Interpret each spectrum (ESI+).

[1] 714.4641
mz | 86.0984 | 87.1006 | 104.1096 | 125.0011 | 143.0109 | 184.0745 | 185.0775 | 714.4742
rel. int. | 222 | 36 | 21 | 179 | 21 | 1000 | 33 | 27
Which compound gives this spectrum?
Best ion formula, uncertain: C38H69NO9P+. This scan alone may not settle the call. RT = 234 s

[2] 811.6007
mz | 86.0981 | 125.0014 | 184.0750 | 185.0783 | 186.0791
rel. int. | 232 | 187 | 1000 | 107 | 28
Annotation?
Tentatively the lipid PC 38:4 (C46H84NO8P, [M+H]+). The selected precursor is its M+1 isotope peak. RT = 316 s

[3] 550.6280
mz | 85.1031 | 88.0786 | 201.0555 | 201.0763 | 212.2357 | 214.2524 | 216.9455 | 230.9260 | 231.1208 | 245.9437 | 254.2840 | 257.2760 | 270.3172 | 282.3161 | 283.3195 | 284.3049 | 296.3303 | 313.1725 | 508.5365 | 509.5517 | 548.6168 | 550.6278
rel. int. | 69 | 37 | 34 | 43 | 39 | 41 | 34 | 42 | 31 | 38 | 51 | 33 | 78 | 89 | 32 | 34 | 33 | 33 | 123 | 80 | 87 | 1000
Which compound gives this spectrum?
Best ion formula, uncertain: C38H80N+. RT = 450 s

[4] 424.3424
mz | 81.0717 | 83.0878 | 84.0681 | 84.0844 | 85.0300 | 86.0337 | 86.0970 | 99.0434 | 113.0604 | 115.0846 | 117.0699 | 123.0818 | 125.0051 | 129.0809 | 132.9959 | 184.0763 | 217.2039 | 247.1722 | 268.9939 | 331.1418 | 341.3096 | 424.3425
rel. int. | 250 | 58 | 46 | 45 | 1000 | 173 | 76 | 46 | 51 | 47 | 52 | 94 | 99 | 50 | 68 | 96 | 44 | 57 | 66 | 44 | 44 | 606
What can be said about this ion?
Composition C25H46NO4+; not identified further. This scan alone may not settle the call. Some main peaks are unassigned, so the spectrum may be mixed. RT = 177 s

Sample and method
Source: Mus musculus
MS platform: maXis
Health: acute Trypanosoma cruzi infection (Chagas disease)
Material: heart tissue
Data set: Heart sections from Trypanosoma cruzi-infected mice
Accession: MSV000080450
